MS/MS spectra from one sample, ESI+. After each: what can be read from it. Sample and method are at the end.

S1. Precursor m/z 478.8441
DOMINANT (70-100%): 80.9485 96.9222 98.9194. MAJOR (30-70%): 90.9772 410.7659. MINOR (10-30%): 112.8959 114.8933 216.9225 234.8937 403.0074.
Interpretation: Reads as inorganic or metal-containing ion. Observed at 47 s.

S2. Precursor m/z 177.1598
DOMINANT (70-100%): 102.0554 102.0917 [C5H12NO+ (C3H9NO lost)]. MAJOR (30-70%): 56.0503 [C3H6N+]. TRACE (0-10%): 76.0764 [C3H10NO+] 85.0891 88.0399 131.0815 132.0655 159.0762 160.0607.
Interpretation: Composition C8H21N2O2+; not identified further. Another ion of the same compound would help confirm this. Observed at 74 s.

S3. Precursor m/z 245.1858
DOMINANT (70-100%): 144.1019 [C7H14NO2+]. MINOR (10-30%): 102.0917 [C5H12NO+] 125.0346 209.0555. TRACE (0-10%): 77.0423 91.0579 93.0372 155.0450 191.0449 245.1862 [precursor].
Interpretation: C12H25N2O3+; most likely C12H24N2O3 as [M+H]+. No structure assigned. Likely class: Carboxylic acids and derivatives. Observed at 74 s.

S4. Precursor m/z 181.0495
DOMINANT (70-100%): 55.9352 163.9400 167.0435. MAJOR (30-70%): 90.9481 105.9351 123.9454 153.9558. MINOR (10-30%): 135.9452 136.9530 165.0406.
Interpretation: C9H9O4+; most likely C9H8O4 as [M+H]+. No structure assigned. Some main peaks are unassigned, so the spectrum may be mixed. Observed at 219 s.

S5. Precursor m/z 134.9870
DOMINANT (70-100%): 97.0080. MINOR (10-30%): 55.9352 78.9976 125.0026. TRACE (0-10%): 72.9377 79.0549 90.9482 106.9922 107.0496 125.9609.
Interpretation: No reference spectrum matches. Formula: undetermined. Observed at 232 s.

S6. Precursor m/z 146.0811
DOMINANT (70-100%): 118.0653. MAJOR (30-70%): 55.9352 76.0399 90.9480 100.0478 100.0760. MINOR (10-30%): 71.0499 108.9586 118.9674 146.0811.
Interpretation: C6H12NO3+; most likely C6H11NO3 as [M+H]+. No structure assigned. Observed at 273 s.

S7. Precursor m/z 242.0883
DOMINANT (70-100%): 84.0813 [C5H10N+]. MAJOR (30-70%): 85.0891 86.0969 [C5H12N+] 152.0565 [C5H6N5O+ (C3H6O3 lost)] 168.0515 [C5H6N5O2+ (C3H6O2 lost)] 180.0514 [C6H6N5O2+ (C2H6O2 lost)]. MINOR (10-30%): 85.0845 100.0219 126.0122 156.0110.
Interpretation: Ion formula probably C8H12N5O4+. Observed at 275 s.
Candidates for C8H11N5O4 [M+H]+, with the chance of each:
  40% Nc1nc2c([nH]c(=O)n2COCCO)c(=O)[nH]1
  60% none of these

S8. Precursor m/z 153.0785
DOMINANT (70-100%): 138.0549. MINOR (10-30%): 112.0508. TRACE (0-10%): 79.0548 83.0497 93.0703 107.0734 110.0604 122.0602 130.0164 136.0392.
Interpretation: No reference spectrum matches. Formula: undetermined. Small ions: 122.0602 C7H8NO+, 112.0508 C4H6N3O+, 83.0497 C5H7O+. Observed at 280 s.

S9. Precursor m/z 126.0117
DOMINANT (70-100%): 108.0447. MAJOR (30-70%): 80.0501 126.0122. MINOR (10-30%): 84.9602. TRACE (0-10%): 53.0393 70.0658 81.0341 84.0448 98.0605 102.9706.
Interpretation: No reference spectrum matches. Formula: undetermined. Observed at 280 s.

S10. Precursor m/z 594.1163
DOMINANT (70-100%): 594.1165 [precursor]. MAJOR (30-70%): 126.0122 [C4H4N3S+]. MINOR (10-30%): 85.0112 [C4H5S+] 125.0044 [C4H3N3S+•] 137.0345 [C6H5N2O2+] 167.0450 [C7H7N2O3+] 532.1165 550.1261 564.1057 576.1066.
Interpretation: Ion formula probably C20H28N5O12S2+. Another ion of the same compound would help confirm this. Observed at 281 s.

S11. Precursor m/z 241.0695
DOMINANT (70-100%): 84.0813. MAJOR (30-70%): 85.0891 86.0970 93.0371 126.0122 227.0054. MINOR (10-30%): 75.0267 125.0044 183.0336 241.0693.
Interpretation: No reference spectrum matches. Formula: undetermined. Observed at 295 s.

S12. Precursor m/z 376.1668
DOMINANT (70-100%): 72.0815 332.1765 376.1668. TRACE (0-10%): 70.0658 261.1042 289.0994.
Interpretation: Composition C19H23FN3O4+; not identified further. Observed at 301 s.

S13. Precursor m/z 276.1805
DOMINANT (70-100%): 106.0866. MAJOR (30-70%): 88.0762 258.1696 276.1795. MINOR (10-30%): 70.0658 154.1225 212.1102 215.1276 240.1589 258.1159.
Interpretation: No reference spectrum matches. Formula: undetermined. Small ions: 106.0866 C4H12NO2+, 88.0762 C4H10NO+, 70.0658 C4H8N+. Observed at 312 s.

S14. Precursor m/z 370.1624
DOMINANT (70-100%): 109.1015 [C8H13+] 229.1432 352.1512. MAJOR (30-70%): 67.0550 [C5H7+] 81.0705 [C6H9+] 95.0861 [C7H11+] 147.1168 [C11H15+] 161.1327 [C12H17+] 370.1612 [precursor]. MINOR (10-30%): 62.0608 [C2H8NO+].
Interpretation: Composition C14H29NO8P+; not identified further. Observed at 313 s.

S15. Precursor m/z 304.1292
DOMINANT (70-100%): 85.0290 [C4H5O2+]. MINOR (10-30%): 60.0816 [C3H10N+] 217.0240. TRACE (0-10%): 55.0550 88.0399 [C3H6NO2+] 97.1017 103.0394 125.0963 [C8H13O+] 130.0652 [C9H8N+] 145.0494 [C6H9O4+].
Interpretation: Ion formula probably C15H18N3O4+. The call may need more than this one scan. Observed at 316 s.
Candidates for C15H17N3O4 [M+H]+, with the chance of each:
  34% indol-3-ylacetylglutamine, NC(=O)CCC(NC(=O)Cc1c[nH]c2ccccc12)C(=O)O
  66% none of these

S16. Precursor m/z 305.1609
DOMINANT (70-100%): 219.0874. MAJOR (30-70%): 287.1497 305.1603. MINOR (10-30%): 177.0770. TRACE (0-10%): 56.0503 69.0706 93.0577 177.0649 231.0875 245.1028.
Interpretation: C15H21N4O3+; most likely C15H20N4O3 as [M+H]+. No structure assigned. Observed at 322 s.

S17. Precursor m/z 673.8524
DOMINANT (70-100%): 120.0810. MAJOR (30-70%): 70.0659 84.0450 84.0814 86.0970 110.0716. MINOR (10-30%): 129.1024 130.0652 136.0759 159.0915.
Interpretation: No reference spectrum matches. Formula: undetermined. Small ions: 136.0759 C8H10NO+, 130.0652 C9H8N+, 129.1024 C6H13N2O+, 120.0810 C8H10N+, 110.0716 C5H8N3+, 86.0970 C5H12N+, 84.0814 C5H10N+, 84.0450 C4H6NO+, 70.0659 C4H8N+. Observed at 330 s.

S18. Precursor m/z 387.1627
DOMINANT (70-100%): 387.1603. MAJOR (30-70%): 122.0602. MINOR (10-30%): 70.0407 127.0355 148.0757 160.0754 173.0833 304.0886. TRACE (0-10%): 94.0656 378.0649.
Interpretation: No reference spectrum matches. Formula: undetermined. Small ions: 148.0757 C9H10NO+, 122.0602 C7H8NO+, 94.0656 C6H8N+, 70.0407 C2H4N3+. Observed at 332 s.

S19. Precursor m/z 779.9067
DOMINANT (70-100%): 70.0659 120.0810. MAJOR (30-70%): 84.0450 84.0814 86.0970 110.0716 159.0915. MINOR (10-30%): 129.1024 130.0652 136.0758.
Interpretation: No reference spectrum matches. Formula: undetermined. Small ions: 136.0758 C8H10NO+, 130.0652 C9H8N+, 129.1024 C6H13N2O+, 120.0810 C8H10N+, 110.0716 C5H8N3+, 86.0970 C5H12N+, 84.0814 C5H10N+, 84.0450 C4H6NO+, 70.0659 C4H8N+. Observed at 335 s.

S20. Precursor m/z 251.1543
DOMINANT (70-100%): 251.1539 [precursor]. MAJOR (30-70%): 208.1119 [C15H14N+ (C2H5N lost)]. MINOR (10-30%): 120.0809 [C8H10N+]. TRACE (0-10%): 91.0547 [C7H7+ benzyl/tropylium] 118.0653 [C8H8N+] 132.0808 [C9H10N+] 147.0916 [C9H11N2+] 158.0961 [C11H12N+ (C6H7N lost)] 234.1268 249.1383.
Interpretation: Likely Normianserin, c1ccc2c(c1)Cc1ccccc1N1CCNCC21 (C17H18N2, [M+H]+). Likely class: Tetrahydroisoquinolines. Observed at 338 s.
Candidates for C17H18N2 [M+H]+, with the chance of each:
  88% Normianserin, c1ccc2c(c1)Cc1ccccc1N1CCNCC21
  12% none of these

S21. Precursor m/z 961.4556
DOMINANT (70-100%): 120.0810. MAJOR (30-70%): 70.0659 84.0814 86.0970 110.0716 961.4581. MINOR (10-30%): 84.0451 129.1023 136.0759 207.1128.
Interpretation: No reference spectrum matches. Formula: undetermined. Small ions: 136.0759 C8H10NO+, 129.1023 C6H13N2O+, 120.0810 C8H10N+, 110.0716 C5H8N3+, 86.0970 C5H12N+, 84.0814 C5H10N+, 84.0451 C4H6NO+, 70.0659 C4H8N+. Observed at 345 s.

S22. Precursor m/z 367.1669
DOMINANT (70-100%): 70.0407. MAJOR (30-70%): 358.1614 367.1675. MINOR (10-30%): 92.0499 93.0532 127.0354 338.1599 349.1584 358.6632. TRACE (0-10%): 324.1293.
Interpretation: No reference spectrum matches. Formula: undetermined. Neutral losses: H2O to 349.1584. Small ions: 92.0499 C6H6N+, 70.0407 C2H4N3+. Observed at 366 s.

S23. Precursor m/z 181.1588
DOMINANT (70-100%): 83.0861 [C6H11+ (C6H10O lost)] 124.0508 163.1477 [C12H19+ (H2O lost)] 181.1584 [precursor]. MAJOR (30-70%): 55.0550 [C4H7+] 69.0706 [C5H9+] 81.0704 [C6H9+] 107.0860 [C8H11+ (C4H10O lost)] 116.9723 121.1015 [C9H13+ (C3H8O lost)].
Interpretation: Composition C12H21O+; not identified further. Observed at 372 s.

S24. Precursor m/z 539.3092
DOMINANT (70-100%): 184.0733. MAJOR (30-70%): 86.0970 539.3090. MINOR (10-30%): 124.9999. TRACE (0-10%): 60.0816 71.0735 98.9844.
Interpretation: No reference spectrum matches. Candidate ion formulas, none certain: C29H44N2NaO6+ 0.14. Small ions: 86.0970 C5H12N+. Observed at 378 s.

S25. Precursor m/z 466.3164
DOMINANT (70-100%): 430.2945. MAJOR (30-70%): 466.3169 [precursor]. MINOR (10-30%): 76.0400 [C2H6NO2+] 105.0704 [C8H9+] 107.0856 [C8H11+] 119.0856 [C9H11+] 199.1480 [C15H19+] 337.2516 412.2841 [C23H40O6+•] 448.3070 [C26H42NO5+ (H2O lost)].
Interpretation: Likely glycocholic acid, CC(CCC(=O)NCC(=O)O)C1CCC2C3C(O)CC4CC(O)CCC4(C)C3CC(O)C12C (C26H43NO6, [M+H]+). Likely class: Steroids and steroid derivatives. Observed at 386 s.
Candidates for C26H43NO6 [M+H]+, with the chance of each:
  73% glycocholic acid, CC(CCC(=O)NCC(=O)O)C1CCC2C3C(O)CC4CC(O)CCC4(C)C3CC(O)C12C
  3% CC(CCC(=O)NCC(=O)O)C1CCC2C3(O)CCC4CC(O)CCC4(C)C3CC(O)C12C
  24% none of these

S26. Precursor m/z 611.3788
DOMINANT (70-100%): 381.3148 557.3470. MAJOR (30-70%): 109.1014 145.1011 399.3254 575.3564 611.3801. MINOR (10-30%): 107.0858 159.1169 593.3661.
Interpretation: Composition C33H55O10+; not identified further. Observed at 394 s.

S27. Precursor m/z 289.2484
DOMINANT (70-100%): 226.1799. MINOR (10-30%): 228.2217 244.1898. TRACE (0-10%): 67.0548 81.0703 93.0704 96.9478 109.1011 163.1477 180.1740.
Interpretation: Ion formula probably C15H33N2O3+. Observed at 394 s.

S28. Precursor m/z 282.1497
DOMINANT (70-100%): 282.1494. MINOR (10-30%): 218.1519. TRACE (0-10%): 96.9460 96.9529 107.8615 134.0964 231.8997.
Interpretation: Composition C13H25NNaO2S+; not identified further. Another ion of the same compound would help confirm this. Observed at 409 s.

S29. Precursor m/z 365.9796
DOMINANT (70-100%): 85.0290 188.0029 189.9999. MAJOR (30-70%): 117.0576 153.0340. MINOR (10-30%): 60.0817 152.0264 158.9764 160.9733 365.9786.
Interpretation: Ion formula probably C15H14Cl4NO+. What was isolated is the M+2 isotope of that ion. Observed at 414 s.

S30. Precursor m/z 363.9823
DOMINANT (70-100%): 188.0028 [C8H8Cl2N+]. MINOR (10-30%): 117.0576 [C8H7N+•] 153.0340 158.9763 [C7H5Cl2+]. TRACE (0-10%): 85.0291 118.0655 152.0266 [C8H7ClN+] 363.9836 [precursor].
Interpretation: Tentatively NCC(OCc1c(Cl)cccc1Cl)c1ccc(Cl)cc1Cl or a related isomer (C15H13Cl4NO, [M+H]+). Likely class: Benzene and substituted derivatives. Observed at 414 s.
Candidates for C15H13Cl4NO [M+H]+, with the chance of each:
  21% NCC(OCc1c(Cl)cccc1Cl)c1ccc(Cl)cc1Cl
  13% NCC(OCc1ccc(Cl)cc1Cl)c1ccc(Cl)cc1Cl
  3% NCC(OCc1ccc(Cl)c(Cl)c1)c1ccc(Cl)cc1Cl (in silico)
  63% none of these

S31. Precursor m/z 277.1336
DOMINANT (70-100%): 277.1333 [precursor]. MINOR (10-30%): 179.0855 [C14H11+ (C4H6N2O lost)] 206.0965 [C15H12N+ (C3H5NO lost)] 247.1230 [C17H15N2+ (CH2O lost)] 249.1383. TRACE (0-10%): 96.9500 178.0774 [C14H10+•] 208.1121 [C15H14N+ (C3H3NO lost)] 213.9218 234.0914 [C16H12NO+ (C2H5N lost)].
Interpretation: Composition C18H17N2O+; not identified further. Observed at 440 s.

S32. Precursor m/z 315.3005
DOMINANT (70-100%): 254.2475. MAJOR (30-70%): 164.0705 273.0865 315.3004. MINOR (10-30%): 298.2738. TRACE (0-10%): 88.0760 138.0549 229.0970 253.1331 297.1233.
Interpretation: C18H39N2O2+; most likely C18H38N2O2 as [M+H]+. No structure assigned. Observed at 460 s.

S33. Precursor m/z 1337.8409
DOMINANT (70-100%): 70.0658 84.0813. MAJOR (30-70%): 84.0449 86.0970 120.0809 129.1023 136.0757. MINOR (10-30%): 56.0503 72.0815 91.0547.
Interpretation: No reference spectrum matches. Formula: undetermined. Small ions: 136.0757 C8H10NO+, 129.1023 C6H13N2O+, 120.0809 C8H10N+, 91.0547 C7H7+, 86.0970 C5H12N+, 84.0813 C5H10N+, 84.0449 C4H6NO+, 72.0815 C4H10N+, 70.0658 C4H8N+. Observed at 476 s.

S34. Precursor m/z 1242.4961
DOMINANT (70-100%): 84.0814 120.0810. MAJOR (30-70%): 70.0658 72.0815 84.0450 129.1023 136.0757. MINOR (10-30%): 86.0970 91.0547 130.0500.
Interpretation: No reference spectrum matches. Formula: undetermined. Small ions: 136.0757 C8H10NO+, 130.0500 C5H8NO3+, 129.1023 C6H13N2O+, 120.0810 C8H10N+, 91.0547 C7H7+, 86.0970 C5H12N+, 84.0814 C5H10N+, 84.0450 C4H6NO+, 72.0815 C4H10N+, 70.0658 C4H8N+. Observed at 476 s.

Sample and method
Organism or sample type: Homo sapiens
Study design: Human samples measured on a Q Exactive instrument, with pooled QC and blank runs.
This injection: method: Q Exactive
Project: data grenoble-08-06-2020-blabla
